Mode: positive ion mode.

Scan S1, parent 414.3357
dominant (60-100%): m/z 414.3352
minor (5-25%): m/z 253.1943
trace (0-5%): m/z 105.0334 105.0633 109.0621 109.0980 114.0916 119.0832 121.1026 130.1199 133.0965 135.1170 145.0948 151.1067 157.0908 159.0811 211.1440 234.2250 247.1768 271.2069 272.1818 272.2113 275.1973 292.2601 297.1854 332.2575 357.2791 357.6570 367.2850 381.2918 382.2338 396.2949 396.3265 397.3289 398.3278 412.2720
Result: Ion C27H44NO2+, likely [M+H]+ of C27H43NO2; structure open. RT 4.8 min.

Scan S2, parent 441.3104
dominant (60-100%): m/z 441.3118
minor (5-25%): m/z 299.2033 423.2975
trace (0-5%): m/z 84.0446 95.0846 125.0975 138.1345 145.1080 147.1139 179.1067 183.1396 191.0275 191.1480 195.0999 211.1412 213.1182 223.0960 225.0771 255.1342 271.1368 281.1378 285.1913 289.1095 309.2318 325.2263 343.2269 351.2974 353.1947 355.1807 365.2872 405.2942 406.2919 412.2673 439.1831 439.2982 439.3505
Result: Tentative composition C27H41N2O3+. RT 4.8 min.

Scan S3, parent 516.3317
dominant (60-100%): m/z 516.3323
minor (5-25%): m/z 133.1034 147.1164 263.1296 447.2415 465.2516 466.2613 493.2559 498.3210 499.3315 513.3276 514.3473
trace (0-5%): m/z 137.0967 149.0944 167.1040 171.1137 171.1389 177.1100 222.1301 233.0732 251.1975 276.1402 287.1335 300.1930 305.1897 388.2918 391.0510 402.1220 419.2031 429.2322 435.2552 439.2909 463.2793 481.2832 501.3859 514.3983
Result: Tentative composition C30H46NO6+. RT 4.8 min.

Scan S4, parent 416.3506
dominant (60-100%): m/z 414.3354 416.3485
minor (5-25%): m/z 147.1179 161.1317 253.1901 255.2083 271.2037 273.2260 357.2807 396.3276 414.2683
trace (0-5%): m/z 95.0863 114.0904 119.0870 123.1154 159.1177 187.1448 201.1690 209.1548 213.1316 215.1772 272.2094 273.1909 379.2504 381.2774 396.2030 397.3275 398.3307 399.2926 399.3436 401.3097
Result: Low-mass fragments fit 161.1317 C12H17+. Ranked ion formulas (unconfirmed): C27H46NO2+, score 0.10. RT 4.8 min.

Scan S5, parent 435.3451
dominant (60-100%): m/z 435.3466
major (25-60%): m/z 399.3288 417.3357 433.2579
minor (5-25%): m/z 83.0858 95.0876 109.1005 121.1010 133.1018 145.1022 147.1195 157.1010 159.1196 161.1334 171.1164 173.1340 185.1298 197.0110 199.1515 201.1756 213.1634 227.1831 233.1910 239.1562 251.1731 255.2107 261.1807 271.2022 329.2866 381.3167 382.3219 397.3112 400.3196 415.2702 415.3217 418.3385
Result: Tentative composition C27H47O4+. RT 4.9 min.

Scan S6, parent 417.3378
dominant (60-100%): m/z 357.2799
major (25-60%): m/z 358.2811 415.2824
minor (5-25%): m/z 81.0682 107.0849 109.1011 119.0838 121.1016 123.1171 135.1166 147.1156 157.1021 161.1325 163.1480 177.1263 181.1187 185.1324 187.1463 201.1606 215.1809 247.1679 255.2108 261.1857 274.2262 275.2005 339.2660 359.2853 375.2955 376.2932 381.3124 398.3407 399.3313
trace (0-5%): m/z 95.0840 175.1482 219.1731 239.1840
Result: Tentative composition C27H45O3+. This scan alone may not settle the call. RT 4.9 min.
Structure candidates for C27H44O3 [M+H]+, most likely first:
  Secalciferol, C=C1CCC(O)CC1=CC=C1CCCC2(C)C1CCC2C(C)CCC(O)C(C)(C)O: 0.28
  Calcitriol, C=C1C(=CC=C2CCCC3(C)C2CCC3C(C)CCCC(C)(C)O)CC(O)CC1O: 0.22
  Tacalcitol, C=C1C(=CC=C2CCCC3(C)C2CCC3C(C)CCC(O)C(C)C)CC(O)CC1O: 0.08
  something else: 0.42
Peak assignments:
  107.0849 C8H11+
  109.1011 C8H13+
  121.1016 C9H13+
  123.1171 C9H15+
  135.1166 C10H15+
  161.1325 C12H17+
  163.1480 C12H19+
  175.1482 C13H19+
  177.1263 C12H17O+
  185.1324 C14H17+
  219.1731 C15H23O+
  247.1679 C16H23O2+
  255.2108 C19H27+
  261.1857 C17H25O2+
  275.2005 C18H27O2+
  357.2799 C24H37O2+

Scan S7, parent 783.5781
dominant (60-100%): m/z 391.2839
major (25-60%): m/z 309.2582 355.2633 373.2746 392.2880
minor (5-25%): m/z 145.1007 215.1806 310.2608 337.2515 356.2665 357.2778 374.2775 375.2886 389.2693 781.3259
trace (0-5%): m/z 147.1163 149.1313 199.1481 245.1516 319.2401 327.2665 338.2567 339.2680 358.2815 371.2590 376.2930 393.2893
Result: Ion C48H79O8+, likely [M+H]+ of C48H78O8; structure open. This scan alone may not settle the call. RT 4.9 min.
Structure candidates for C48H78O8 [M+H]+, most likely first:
  CC(CCC(=O)O)C1CCC2C3C(O)CC4CC(OC(=O)CCC(C)C5CCC6C7C(O)CC8CC(O)CCC8(C)C7CC(O)C56C)CCC4(C)C3CCC12C: 0.27
  CC(CCC(=O)OC1CCC2(C)C(C1)CC(O)C1C2CC(O)C2(C)C(C(C)CCC(=O)O)CCC12)C1CCC2C3CCC4CC(O)CCC4(C)C3CC(O)C12C: 0.07
  CC(CCC(=O)OC1CCC2(C)C(C1)CC(O)C1C2CC(O)C2(C)C(C(C)CCC(=O)O)CCC12)C1CCC2C3C(O)CC4CC(O)CCC4(C)C3CCC12C: 0.05
  something else: 0.61
Peak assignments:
  145.1007 C11H13+
  309.2582 C23H33+
  337.2515 C24H33O+
  355.2633 C24H35O2+
  357.2778 C24H37O2+
  373.2746 C24H37O3+
  375.2886 C24H39O3+
  389.2693 C24H37O4+
  391.2839 C24H39O4+

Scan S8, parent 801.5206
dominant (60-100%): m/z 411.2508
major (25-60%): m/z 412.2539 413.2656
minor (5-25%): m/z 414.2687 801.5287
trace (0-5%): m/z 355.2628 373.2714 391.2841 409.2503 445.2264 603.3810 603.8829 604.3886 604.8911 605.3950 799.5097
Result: Tentative composition C48H72NaO8+. What was isolated is the M+2 isotope of that ion. RT 5.0 min.

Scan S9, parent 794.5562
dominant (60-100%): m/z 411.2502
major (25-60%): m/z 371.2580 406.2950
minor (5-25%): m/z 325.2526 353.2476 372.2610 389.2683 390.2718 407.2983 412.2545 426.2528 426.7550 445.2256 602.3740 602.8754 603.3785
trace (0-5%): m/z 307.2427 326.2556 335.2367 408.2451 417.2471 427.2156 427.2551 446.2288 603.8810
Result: Tentative composition C48H76NO8+. This ion alone may not settle the call. RT 5.0 min.

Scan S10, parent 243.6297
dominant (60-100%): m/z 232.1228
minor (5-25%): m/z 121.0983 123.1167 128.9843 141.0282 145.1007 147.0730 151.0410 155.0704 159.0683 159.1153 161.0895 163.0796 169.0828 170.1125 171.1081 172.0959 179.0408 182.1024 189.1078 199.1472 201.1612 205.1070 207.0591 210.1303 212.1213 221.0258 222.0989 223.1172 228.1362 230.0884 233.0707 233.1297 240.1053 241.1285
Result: No annotation. RT 5.1 min.

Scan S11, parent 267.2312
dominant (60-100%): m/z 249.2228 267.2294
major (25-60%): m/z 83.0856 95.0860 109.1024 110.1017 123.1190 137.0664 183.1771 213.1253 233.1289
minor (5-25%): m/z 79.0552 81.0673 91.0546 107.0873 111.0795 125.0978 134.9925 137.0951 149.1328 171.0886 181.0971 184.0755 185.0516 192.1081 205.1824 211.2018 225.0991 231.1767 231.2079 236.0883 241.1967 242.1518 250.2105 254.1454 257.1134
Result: Ion formula C17H31O2+; adduct and structure open. RT 5.1 min.

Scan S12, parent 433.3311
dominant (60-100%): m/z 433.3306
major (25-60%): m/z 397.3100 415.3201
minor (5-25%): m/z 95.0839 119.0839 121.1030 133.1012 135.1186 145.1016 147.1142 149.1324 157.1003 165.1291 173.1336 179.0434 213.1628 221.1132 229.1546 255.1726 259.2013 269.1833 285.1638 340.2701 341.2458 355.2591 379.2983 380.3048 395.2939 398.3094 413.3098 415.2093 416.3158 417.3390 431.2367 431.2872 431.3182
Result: Ion formula C27H45O4+; adduct and structure open. RT 5.1 min.

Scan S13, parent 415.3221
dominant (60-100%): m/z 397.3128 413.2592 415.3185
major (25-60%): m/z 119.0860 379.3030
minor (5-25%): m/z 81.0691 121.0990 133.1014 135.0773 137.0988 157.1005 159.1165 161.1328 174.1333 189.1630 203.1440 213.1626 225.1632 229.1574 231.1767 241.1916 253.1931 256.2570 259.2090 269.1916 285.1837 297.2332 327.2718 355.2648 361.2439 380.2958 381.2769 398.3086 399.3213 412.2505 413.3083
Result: Ion formula C27H43O3+; adduct and structure open. This scan alone may not settle the call. RT 5.1 min.

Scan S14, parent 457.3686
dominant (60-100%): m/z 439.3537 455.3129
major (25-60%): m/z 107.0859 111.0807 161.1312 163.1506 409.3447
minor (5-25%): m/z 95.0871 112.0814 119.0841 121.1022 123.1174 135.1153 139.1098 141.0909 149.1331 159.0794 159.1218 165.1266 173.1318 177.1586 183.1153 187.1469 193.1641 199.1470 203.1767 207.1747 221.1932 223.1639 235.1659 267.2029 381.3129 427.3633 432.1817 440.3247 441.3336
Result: Low-mass fragments fit 173.1318 C13H17+, 141.0909 C8H13O2+, 123.1174 C9H15+, 111.0807 C7H11O+, 107.0859 C8H11+. RT 5.2 min.

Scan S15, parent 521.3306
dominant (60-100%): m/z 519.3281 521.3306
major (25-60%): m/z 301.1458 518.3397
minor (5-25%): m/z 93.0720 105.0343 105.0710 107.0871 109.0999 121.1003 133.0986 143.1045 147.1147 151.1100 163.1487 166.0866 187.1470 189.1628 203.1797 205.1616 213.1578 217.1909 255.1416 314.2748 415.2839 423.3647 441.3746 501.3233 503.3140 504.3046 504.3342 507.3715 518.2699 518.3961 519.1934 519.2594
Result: Tentative composition C30H49O5S+. This scan alone may not settle the call. RT 5.2 min.

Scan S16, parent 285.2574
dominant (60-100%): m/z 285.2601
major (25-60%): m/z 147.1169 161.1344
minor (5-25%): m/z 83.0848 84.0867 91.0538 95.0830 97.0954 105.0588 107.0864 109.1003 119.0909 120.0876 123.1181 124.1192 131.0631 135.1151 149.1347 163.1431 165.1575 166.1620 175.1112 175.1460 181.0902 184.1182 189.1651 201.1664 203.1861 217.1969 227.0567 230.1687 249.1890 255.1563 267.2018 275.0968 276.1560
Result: Low-mass fragments fit 147.1169 C11H15+, 91.0538 C7H7+, 83.0848 C6H11+. RT 5.2 min.

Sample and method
Organism: Homo sapiens
Mass spectrometer: maXis
Sample: material: feces
Study: Danone fermentation study
Accession: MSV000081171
